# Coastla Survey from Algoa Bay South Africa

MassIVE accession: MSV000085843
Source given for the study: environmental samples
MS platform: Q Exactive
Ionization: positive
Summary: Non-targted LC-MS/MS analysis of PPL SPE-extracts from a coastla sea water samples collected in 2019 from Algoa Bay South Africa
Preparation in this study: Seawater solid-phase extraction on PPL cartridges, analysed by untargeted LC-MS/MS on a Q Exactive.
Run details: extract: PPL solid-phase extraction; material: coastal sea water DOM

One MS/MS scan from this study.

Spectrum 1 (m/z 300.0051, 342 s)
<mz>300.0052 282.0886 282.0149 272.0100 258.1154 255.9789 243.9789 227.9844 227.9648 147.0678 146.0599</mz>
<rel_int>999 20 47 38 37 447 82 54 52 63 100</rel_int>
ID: Formula candidates: C12H15BrNOS+ (51% of fragment height).
